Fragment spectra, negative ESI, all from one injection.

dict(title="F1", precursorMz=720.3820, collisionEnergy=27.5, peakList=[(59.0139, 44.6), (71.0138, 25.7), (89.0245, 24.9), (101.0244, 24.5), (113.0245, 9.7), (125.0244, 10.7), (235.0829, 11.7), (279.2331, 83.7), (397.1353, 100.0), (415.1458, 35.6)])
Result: Fragments with one fitting formula: 125.0244 C6H5O3-, 113.0245 C5H5O3-, 101.0244 C4H5O3-, 89.0245 C3H5O3-, 71.0138 C3H3O2-, 59.0139 C2H3O2-. Commonly read as 89.0245 (lactate), though other structures fit. No confident formula. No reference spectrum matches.

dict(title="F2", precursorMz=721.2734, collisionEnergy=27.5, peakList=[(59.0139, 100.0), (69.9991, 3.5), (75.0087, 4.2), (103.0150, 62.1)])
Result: Fragments with one fitting formula: 59.0139 C2H3O2-. Formula candidates: C36H41N4O12-, score 0.11. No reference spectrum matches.

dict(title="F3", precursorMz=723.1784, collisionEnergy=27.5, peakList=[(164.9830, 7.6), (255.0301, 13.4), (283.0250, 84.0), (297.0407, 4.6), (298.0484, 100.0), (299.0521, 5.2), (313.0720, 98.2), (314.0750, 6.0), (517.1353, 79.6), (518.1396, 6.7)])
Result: Ion C32H35O19-, likely [M-H]- of C32H36O19; structure open.
Peak formulas, by exact mass: 297.0407 C16H9O6-; 298.0484 C16H10O6-•; 313.0720 C17H13O6-; 517.1353 C25H25O12-

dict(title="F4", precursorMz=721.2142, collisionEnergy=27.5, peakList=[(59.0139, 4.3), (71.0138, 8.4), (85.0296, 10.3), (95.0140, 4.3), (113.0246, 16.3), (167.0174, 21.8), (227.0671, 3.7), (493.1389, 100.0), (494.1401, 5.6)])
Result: Fragments with one fitting formula: 113.0246 C5H5O3-, 85.0296 C4H5O2-, 71.0138 C3H3O2-. Commonly read as 113.0246 (hexuronic acid or hexose fragment), though other structures fit. No confident formula. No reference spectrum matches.

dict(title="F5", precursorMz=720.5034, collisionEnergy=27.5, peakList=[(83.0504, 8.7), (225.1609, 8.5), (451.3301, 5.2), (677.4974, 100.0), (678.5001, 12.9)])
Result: Losses from the precursor: HNCO to 677.4974. Fragments with one fitting formula: 83.0504 C5H7O-. No confident formula. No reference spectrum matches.

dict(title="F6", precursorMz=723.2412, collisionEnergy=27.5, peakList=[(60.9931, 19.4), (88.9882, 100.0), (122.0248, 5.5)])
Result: Formula candidates: C36H39N2O14-, score 0.21. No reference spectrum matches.

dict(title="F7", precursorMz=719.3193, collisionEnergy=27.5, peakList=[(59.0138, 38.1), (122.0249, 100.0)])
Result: Tentative composition C39H47N2O11-.
Peak formulas, by exact mass: 59.0138 C2H3O2-; 122.0249 C6H4NO2-

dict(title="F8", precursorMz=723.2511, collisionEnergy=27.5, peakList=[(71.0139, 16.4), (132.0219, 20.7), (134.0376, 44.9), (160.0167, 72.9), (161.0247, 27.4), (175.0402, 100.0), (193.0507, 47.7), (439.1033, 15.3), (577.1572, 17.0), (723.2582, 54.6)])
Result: Formula candidates: C34H43O17-, score 0.88. Top candidate: [M-H]- of C34H44O17. Assuming C34H43O17-: main product ions: 577.1572 C27H29O14-, 439.1033 C23H19O9-, 193.0507 C10H9O4-, 175.0402 C10H7O3-, 161.0247 C9H5O3-, 71.0139 C3H3O2-. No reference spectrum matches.

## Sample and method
Organism listed for the study: Scutellaria barbata
Instrument: Q Exactive
Data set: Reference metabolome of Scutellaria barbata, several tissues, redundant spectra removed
